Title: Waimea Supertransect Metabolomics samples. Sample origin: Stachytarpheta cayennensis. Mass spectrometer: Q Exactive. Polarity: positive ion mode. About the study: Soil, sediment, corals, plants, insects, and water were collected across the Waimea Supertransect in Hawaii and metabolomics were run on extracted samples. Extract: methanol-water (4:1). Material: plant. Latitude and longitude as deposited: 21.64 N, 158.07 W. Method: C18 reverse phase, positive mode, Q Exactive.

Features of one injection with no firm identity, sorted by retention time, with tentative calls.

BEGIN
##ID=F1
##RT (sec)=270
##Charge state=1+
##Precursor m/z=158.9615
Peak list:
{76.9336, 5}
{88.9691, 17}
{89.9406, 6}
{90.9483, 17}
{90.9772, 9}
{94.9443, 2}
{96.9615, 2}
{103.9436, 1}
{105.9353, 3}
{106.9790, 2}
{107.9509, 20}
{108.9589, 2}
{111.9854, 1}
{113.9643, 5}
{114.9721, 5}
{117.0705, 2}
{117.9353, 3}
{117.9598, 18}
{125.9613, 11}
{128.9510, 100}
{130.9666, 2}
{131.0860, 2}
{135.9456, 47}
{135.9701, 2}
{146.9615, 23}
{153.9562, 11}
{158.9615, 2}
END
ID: Reads as inorganic or metal-containing ion. Estimated probability 0.80.

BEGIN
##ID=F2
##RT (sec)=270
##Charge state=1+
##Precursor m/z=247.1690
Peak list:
{79.0550, 7} [C6H7+]
{81.0704, 9} [C6H9+]
{91.0549, 13} [C7H7+]
{93.0703, 10} [C7H9+]
{95.0861, 7} [C7H11+]
{97.0652, 6} [C6H9O+]
{105.0703, 25} [C8H9+]
{107.0859, 10} [C8H11+]
{117.0703, 8} [C9H9+]
{119.0859, 17} [C9H11+]
{124.0872, 96}
{131.0857, 19} [C10H11+]
{133.1012, 23} [C10H13+]
{135.0805, 6} [C9H11O+]
{143.0857, 7} [C11H11+]
{145.1012, 54} [C11H13+]
{147.1167, 14} [C11H15+]
{149.0961, 6} [C10H13O+ (C6H10O lost)]
{159.1173, 12} [C12H15+ (C4H8O2 lost)]
{163.1116, 7} [C11H15O+ (C5H8O lost)]
{169.1014, 7} [C13H13+ (C3H10O2 lost)]
{185.1322, 6} [C14H17+ (C2H6O2 lost)]
{187.1119, 9} [C13H15O+ (C3H8O lost)]
{187.1487, 10} [C14H19+ (C2H4O2 lost)]
{201.1641, 16} [C15H21+ (CH2O2 lost)]
{211.1480, 13} [C16H19+ (2 H2O lost)]
{229.1585, 20} [C16H21O+ (H2O lost)]
{247.1694, 100} [C16H23O2+ precursor]
END
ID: Composition C16H23O2+; not identified further. Estimated probability 1.00.

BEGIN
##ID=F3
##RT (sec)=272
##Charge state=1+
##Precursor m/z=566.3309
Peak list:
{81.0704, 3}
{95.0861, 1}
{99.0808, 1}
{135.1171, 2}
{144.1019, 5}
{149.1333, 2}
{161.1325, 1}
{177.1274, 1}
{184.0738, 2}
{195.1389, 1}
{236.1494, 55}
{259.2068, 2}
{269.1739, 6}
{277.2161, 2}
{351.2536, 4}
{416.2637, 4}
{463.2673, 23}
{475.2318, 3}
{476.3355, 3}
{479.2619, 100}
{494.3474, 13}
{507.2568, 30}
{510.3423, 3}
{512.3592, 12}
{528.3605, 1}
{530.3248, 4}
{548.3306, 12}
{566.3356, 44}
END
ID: Candidate ion formulas, none certain: C28H49NNaO9+ (score 0.10, explains 83%).

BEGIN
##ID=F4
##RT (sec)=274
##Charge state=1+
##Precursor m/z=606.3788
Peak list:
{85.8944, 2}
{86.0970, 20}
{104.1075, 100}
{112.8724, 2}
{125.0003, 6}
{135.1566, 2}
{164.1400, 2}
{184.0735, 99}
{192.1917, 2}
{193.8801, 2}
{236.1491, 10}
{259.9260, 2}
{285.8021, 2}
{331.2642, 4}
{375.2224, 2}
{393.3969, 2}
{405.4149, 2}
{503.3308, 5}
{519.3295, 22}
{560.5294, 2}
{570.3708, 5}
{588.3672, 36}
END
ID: By mass alone: 104.1075 C5H14NO+, 86.0970 C5H12N+.

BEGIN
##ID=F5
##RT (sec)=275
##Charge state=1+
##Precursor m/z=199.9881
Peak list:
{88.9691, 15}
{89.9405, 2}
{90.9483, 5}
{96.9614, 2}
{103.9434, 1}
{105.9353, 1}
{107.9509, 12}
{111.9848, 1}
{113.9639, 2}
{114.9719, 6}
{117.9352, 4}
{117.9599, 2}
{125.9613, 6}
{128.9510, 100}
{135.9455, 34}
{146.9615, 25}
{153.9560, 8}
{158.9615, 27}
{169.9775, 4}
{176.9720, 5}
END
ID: Reads as inorganic or metal-containing ion. Estimated probability 0.80.

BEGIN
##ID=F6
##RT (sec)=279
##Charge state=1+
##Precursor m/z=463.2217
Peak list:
{108.0423, 16} [C4H7NNaO+]
{108.9818, 6}
{225.2074, 6}
{266.1030, 15} [C13H16NO5+]
{267.1102, 18} [C14H16N2NaO2+]
{323.2273, 8}
{401.2184, 8}
{419.2307, 100} [C24H32N2NaO3+ (CO2 lost)]
{463.2204, 31} [C25H32N2NaO5+ precursor]
END
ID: Ion formula probably C25H32N2NaO5+. This ion alone may not settle the call. Estimated probability 0.88.

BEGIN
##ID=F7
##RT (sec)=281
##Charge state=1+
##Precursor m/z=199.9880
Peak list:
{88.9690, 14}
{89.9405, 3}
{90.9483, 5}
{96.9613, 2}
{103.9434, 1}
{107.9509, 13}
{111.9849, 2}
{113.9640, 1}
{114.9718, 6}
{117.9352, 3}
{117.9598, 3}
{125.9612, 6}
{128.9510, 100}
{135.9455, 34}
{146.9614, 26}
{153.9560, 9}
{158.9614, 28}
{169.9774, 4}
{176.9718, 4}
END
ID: Reads as inorganic or metal-containing ion. Estimated probability 0.80.

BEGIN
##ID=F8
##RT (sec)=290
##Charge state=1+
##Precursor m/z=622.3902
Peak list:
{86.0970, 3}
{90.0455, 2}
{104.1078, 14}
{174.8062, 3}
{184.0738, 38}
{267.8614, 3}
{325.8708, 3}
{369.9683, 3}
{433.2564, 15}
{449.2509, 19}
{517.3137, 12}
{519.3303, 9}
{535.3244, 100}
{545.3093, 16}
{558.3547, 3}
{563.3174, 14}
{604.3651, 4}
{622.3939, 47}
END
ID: Neutral losses: C3H9N to 563.3174. By mass alone: 104.1078 C5H14NO+.

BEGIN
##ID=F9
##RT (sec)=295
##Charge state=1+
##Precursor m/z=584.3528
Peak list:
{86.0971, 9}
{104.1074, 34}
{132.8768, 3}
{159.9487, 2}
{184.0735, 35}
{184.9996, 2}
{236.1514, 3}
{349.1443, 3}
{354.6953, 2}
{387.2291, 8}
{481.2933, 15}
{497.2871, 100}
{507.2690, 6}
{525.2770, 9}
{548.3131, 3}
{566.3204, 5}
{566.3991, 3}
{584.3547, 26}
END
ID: By mass alone: 104.1074 C5H14NO+, 86.0971 C5H12N+.

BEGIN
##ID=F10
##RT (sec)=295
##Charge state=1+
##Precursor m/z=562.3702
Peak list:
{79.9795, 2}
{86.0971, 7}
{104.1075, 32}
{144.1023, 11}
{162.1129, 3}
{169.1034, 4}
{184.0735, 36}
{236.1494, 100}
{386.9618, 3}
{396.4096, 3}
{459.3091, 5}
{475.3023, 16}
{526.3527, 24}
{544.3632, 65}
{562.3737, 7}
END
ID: Candidate ion formulas, none certain: C30H53NNaO7+ (score 0.55, explains 87%). Top candidate: [M+Na]+ of C30H53NO7. If C30H53NNaO7+: fragments: 544.3632 C30H51NNaO6+, 475.3023 C26H44NaO6+, 459.3091 C26H44NaO5+, 236.1494 C10H22NO5+, 184.0735 C10H11NNaO+, 144.1023 C7H14NO2+, 104.1075 C5H14NO+, 86.0971 C5H12N+.

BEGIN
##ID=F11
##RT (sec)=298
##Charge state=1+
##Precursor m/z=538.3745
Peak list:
{83.9948, 2}
{95.0858, 2}
{131.0858, 2}
{144.1022, 6} [C7H14NO2+]
{236.1495, 97} [C10H22NO5+]
{451.3056, 10} [C26H43O6+ (C4H9NO lost)]
{479.2166, 3}
{502.3529, 27} [C30H48NO5+ (2 H2O lost)]
{520.3636, 100} [C30H50NO6+ (H2O lost)]
{538.3741, 6} [C30H52NO7+ precursor]
END
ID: Ion formula probably C30H52NO7+.

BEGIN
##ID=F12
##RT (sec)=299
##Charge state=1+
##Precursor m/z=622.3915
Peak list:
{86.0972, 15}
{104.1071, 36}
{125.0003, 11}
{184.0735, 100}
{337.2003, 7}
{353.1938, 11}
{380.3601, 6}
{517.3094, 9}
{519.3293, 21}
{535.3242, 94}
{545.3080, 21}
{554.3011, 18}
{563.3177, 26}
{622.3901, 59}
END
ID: Neutral losses: C3H9N to 563.3177. By mass alone: 104.1071 C5H14NO+, 86.0972 C5H12N+.

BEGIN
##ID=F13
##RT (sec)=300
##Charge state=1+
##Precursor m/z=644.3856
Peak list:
{81.0708, 5} [C6H9+]
{83.0865, 4} [C6H11+]
{85.0290, 9} [C4H5O2+]
{85.1021, 5} [C6H13+]
{91.0398, 4}
{95.0861, 10} [C7H11+]
{97.0294, 5} [C5H5O2+]
{97.1020, 3}
{109.1021, 6} [C8H13+]
{111.1179, 5} [C8H15+]
{115.9863, 2}
{123.1177, 5} [C9H15+]
{124.1666, 2}
{127.0398, 4} [C6H7O3+]
{145.0504, 3}
{163.0613, 5} [C6H11O5+]
{193.1960, 2}
{211.2058, 18} [C14H27O+]
{229.2173, 5} [C14H29O2+]
{285.2426, 100} [C17H33O3+]
{303.2525, 18}
{303.2797, 2}
{389.4564, 2}
{462.7850, 2}
{549.9438, 2}
END
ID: Ion formula probably C29H58NO14+.

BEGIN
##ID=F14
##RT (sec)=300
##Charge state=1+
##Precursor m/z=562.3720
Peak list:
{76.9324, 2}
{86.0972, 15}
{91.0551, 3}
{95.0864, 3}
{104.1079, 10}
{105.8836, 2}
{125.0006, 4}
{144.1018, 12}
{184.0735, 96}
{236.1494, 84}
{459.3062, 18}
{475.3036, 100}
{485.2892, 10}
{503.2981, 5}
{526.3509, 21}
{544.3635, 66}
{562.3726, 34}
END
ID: Neutral losses: H2O to 544.3635, 2 H2O to 526.3509. Candidate ion formulas, none certain: C30H53NNaO7+ (score 0.76, explains 90%); C25H57NO10P+ (score 0.23, explains 90%). Top candidate: [M+Na]+ of C30H53NO7. If C30H53NNaO7+: fragments: 544.3635 C30H51NNaO6+, 503.2981 C27H44NaO7+, 475.3036 C26H44NaO6+, 236.1494 C10H22NO5+, 184.0735 C10H11NNaO+, 144.1018 C7H14NO2+, 104.1079 C5H14NO+, 86.0972 C5H12N+.

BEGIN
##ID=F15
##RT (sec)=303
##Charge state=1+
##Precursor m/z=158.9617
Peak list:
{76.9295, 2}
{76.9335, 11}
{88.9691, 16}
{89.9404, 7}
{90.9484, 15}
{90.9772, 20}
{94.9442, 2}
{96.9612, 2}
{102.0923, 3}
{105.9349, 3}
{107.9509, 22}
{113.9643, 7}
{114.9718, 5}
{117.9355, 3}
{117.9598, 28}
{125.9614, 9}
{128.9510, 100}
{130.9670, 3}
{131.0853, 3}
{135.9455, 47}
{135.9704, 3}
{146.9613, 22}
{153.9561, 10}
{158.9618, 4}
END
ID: Reads as inorganic or metal-containing ion. Estimated probability 0.80.

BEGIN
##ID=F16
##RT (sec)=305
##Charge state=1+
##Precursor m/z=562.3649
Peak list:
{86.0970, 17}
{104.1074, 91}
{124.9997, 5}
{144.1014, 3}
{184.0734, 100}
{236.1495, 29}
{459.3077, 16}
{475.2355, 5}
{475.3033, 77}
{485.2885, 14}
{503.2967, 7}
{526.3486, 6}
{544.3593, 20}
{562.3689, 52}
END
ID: By mass alone: 104.1074 C5H14NO+, 86.0970 C5H12N+.

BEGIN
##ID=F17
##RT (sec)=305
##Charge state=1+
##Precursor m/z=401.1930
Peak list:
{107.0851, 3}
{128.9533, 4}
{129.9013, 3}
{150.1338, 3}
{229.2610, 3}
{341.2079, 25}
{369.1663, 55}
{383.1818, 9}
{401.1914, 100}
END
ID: By mass alone: 107.0851 C8H11+. Candidate ion formulas, none certain: C18H29N2O8+ (score 0.46, explains 70%).

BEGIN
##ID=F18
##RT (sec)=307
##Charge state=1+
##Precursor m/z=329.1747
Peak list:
{81.0703, 20} [C6H9+]
{93.0704, 20} [C7H9+]
{95.0861, 17} [C7H11+]
{98.9846, 95}
{105.0705, 14} [C8H9+]
{107.0860, 12} [C8H11+]
{109.1016, 14} [C8H13+]
{119.0861, 17} [C9H11+]
{121.1014, 11} [C9H13+]
{131.0857, 36} [C10H11+]
{135.1172, 16} [C10H15+]
{143.0857, 11} [C11H11+]
{145.1012, 17} [C11H13+]
{157.1016, 13} [C12H13+]
{171.1168, 22} [C13H15+]
{173.1328, 34} [C13H17+]
{175.0396, 11} [C10H7O3+]
{181.1015, 14} [C14H13+]
{195.1167, 13} [C15H15+]
{237.1643, 18} [C18H21+ (C2H4O4 lost)]
{243.1015, 33} [C15H15O3+ (C5H10O lost)]
{255.1758, 11} [C18H23O+ (C2H2O3 lost)]
{265.1584, 26} [C19H21O+ (CH2O2 + H2O lost)]
{267.1744, 13} [C19H23O+ (CH2O3 lost)]
{283.1689, 39} [C19H23O2+ (CH2O2 lost)]
{293.1537, 25} [C20H21O2+ (2 H2O lost)]
{311.1635, 62}
{329.1741, 100} [C20H25O4+ precursor]
END
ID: Composition C20H25O4+; not identified further. Estimated probability 1.00.

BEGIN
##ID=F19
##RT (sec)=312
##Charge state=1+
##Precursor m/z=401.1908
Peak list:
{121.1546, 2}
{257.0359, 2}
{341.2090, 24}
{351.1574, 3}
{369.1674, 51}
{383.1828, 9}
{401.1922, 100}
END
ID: Candidate ion formulas, none certain: C18H29N2O8+ (score 0.43, explains 86%).
